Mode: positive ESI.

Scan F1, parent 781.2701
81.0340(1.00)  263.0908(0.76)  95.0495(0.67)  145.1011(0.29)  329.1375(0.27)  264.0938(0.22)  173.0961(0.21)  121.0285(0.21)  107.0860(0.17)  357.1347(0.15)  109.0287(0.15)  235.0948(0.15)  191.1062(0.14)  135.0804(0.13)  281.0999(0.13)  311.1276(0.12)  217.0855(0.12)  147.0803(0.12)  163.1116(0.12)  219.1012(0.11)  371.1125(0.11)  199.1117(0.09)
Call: Fragments with one fitting formula: 173.0961 C12H13O+, 163.1116 C11H15O+, 147.0803 C10H11O+, 145.1011 C11H13+, 135.0804 C9H11O+, 109.0287 C6H5O2+, 107.0860 C8H11+, 95.0495 C6H7O+, 81.0340 C5H5O+. No formula scored well. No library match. RT = 129 s

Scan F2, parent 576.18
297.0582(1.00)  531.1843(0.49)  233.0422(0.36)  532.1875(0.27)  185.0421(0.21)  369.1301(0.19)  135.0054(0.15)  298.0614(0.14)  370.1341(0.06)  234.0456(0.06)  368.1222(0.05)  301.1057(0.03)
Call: No formula scored well. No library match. RT = 86 s

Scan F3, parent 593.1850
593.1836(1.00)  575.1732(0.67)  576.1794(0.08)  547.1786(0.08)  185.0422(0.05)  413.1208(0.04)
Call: No formula scored well. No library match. RT = 78 s

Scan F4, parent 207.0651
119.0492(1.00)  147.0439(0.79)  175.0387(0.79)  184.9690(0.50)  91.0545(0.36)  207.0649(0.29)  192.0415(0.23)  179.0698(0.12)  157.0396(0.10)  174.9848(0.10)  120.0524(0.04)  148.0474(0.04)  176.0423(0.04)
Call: Fragments with one fitting formula: 91.0545 C7H7+. Possible markers: 91.0545 (benzyl or tropylium). No formula scored well. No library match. RT = 131 s

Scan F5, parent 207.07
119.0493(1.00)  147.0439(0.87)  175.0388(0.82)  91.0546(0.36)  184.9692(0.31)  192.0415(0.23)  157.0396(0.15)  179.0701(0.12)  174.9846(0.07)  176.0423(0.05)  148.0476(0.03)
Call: Fragments with one fitting formula: 91.0546 C7H7+. Possible markers: 91.0546 (benzyl or tropylium). No formula scored well. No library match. RT = 142 s

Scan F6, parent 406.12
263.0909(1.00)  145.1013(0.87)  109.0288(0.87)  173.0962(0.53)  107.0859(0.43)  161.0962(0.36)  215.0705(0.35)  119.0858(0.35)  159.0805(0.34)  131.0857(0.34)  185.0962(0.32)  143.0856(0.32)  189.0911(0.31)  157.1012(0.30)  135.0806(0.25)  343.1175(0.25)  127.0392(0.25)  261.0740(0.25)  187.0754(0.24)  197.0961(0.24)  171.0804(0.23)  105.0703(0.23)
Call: Fragments with one fitting formula: 157.1012 C12H13+, 145.1013 C11H13+, 143.0856 C11H11+, 135.0806 C9H11O+, 131.0857 C10H11+, 127.0392 C6H7O3+, 119.0858 C9H11+, 109.0288 C6H5O2+, 107.0859 C8H11+, 105.0703 C8H9+. No formula scored well. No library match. RT = 84 s

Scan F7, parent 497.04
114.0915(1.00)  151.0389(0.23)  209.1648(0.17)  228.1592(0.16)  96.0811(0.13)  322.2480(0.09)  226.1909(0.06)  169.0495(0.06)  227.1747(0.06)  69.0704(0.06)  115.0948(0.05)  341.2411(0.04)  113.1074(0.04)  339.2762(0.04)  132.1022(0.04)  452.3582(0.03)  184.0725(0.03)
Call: Fragments with one fitting formula: 151.0389 C8H7O3+, 114.0915 C6H12NO+, 96.0811 C6H10N+, 69.0704 C5H9+. No formula scored well. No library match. RT = 153 s

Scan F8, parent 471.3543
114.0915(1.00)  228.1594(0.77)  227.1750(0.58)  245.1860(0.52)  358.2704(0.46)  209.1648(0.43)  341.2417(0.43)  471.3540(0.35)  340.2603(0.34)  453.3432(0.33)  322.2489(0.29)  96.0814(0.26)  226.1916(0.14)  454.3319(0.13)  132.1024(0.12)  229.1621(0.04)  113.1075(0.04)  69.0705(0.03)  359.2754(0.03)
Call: Fragments with one fitting formula: 132.1024 C6H14NO2+, 114.0915 C6H12NO+, 96.0814 C6H10N+. No formula scored well. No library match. RT = 101 s

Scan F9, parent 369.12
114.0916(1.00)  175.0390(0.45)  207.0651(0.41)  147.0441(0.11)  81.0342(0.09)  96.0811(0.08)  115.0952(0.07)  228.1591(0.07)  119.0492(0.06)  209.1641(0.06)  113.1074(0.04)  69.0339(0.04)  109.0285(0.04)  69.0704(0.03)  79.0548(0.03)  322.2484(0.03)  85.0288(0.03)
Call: Fragments with one fitting formula: 114.0916 C6H12NO+, 96.0811 C6H10N+. No formula scored well. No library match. RT = 164 s

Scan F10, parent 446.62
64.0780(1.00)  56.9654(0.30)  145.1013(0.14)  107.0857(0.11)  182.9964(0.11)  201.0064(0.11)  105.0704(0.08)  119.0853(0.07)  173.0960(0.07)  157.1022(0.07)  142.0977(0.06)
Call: Fragments with one fitting formula: 173.0960 C12H13O+, 145.1013 C11H13+, 142.0977 C6H12N3O+, 119.0853 C9H11+, 107.0857 C8H11+, 105.0704 C8H9+. No formula scored well. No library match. RT = 116 s

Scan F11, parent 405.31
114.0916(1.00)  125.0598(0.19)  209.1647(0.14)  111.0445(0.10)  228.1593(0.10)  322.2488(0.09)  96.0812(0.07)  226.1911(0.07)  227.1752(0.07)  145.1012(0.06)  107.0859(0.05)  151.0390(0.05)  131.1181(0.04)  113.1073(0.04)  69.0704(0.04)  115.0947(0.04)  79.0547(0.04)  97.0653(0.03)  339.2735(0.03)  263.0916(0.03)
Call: Fragments with one fitting formula: 145.1012 C11H13+, 125.0598 C7H9O2+, 114.0916 C6H12NO+, 111.0445 C6H7O2+, 96.0812 C6H10N+. No formula scored well. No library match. RT = 116 s

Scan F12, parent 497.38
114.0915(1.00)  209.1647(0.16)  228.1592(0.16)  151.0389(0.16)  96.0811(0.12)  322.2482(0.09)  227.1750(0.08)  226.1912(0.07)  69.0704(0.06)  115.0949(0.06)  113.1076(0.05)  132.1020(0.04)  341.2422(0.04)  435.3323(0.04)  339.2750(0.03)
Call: Fragments with one fitting formula: 151.0389 C8H7O3+, 114.0915 C6H12NO+, 113.1076 C6H13N2+, 96.0811 C6H10N+, 69.0704 C5H9+. No formula scored well. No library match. RT = 153 s

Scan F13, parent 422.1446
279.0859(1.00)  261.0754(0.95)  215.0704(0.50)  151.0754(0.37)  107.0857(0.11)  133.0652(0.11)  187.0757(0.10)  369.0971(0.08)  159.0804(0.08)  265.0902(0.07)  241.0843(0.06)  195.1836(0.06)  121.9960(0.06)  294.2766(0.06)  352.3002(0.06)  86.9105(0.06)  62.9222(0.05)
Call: Fragments with one fitting formula: 159.0804 C11H11O+, 107.0857 C8H11+. No formula scored well. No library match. RT = 107 s

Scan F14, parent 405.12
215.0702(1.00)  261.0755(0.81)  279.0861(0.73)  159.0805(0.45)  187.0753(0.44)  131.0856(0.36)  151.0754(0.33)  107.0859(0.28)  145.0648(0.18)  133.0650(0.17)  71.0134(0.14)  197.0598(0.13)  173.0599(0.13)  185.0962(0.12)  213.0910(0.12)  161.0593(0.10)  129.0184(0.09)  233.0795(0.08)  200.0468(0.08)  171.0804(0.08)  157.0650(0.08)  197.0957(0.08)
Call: Likely calcium adduct ion: CaC17H23N3O6+. RT = 83 s

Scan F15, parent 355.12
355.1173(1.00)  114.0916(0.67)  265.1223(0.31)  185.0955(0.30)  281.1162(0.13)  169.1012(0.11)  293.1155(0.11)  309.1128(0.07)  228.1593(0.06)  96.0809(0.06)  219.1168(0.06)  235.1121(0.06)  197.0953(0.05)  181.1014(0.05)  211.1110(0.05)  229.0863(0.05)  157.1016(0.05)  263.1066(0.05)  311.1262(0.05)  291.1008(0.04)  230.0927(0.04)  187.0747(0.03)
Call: Fragments with one fitting formula: 169.1012 C13H13+, 157.1016 C12H13+, 114.0916 C6H12NO+, 96.0809 C6H10N+. No formula scored well. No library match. RT = 119 s

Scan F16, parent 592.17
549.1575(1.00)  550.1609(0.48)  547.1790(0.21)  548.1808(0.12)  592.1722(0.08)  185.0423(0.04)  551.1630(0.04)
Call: Ion formula probably C26H32NaO14+. What was isolated is the M+1 isotope of that ion. RT = 118 s

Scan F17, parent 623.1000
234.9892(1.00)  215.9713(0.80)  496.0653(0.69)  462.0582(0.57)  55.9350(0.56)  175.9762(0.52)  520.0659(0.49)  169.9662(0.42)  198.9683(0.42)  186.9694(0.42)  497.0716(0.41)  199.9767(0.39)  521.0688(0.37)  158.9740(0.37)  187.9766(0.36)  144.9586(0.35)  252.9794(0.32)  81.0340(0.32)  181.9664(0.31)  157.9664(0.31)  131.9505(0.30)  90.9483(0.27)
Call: Reads as inorganic or metal-containing ion. RT = 90 s

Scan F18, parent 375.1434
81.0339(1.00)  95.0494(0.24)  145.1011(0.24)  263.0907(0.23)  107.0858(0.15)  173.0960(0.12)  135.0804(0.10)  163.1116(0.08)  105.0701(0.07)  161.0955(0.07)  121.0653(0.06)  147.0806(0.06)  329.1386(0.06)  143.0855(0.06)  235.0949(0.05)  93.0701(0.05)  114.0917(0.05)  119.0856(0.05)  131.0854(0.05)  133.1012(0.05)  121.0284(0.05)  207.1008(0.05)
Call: Fragments with one fitting formula: 173.0960 C12H13O+, 163.1116 C11H15O+, 145.1011 C11H13+, 143.0855 C11H11+, 135.0804 C9H11O+, 131.0854 C10H11+, 121.0653 C8H9O+, 119.0856 C9H11+, 114.0917 C6H12NO+, 107.0858 C8H11+, 105.0701 C8H9+, 95.0494 C6H7O+, 93.0701 C7H9+, 81.0339 C5H5O+. No formula scored well. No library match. RT = 146 s

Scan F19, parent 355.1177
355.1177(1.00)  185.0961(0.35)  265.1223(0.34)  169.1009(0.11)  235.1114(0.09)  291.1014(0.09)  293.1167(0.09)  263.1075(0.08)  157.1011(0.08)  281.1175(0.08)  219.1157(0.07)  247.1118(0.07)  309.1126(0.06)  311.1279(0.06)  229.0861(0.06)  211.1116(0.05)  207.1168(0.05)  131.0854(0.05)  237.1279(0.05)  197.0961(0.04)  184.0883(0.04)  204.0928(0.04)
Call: Fragments with one fitting formula: 157.1011 C12H13+, 131.0854 C10H11+. No formula scored well. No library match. RT = 85 s

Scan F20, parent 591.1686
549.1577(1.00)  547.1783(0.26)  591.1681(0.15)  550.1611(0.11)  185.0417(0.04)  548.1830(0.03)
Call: No formula scored well. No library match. RT = 116 s

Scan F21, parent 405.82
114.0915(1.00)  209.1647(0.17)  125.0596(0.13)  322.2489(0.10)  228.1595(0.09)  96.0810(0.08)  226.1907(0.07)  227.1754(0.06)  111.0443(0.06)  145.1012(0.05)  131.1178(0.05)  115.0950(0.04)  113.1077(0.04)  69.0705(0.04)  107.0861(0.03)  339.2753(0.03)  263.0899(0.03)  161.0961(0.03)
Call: Fragments with one fitting formula: 145.1012 C11H13+, 125.0596 C7H9O2+, 114.0915 C6H12NO+, 111.0443 C6H7O2+, 96.0810 C6H10N+. No formula scored well. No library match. RT = 117 s

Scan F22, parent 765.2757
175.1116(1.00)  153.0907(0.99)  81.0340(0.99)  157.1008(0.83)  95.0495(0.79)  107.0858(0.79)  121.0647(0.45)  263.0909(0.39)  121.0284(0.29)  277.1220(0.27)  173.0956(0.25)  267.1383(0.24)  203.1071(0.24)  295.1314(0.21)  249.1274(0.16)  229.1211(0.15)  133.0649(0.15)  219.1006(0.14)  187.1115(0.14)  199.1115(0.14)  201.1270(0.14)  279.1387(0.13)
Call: Fragments with one fitting formula: 121.0647 C8H9O+, 107.0858 C8H11+, 95.0495 C6H7O+, 81.0340 C5H5O+. No formula scored well. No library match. RT = 131 s

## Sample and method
Species: Euphorbiaceae
Instrument: Q-Exactive Plus
Preparation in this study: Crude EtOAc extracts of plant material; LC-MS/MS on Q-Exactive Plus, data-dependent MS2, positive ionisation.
Sample metadata: setting: New Caledonia; method: Q-Exactive Plus, ddMS2, positive mode; extract: ethyl acetate; material: plant crude extract
Dataset: New Caledonian Euphorbiaceae part2
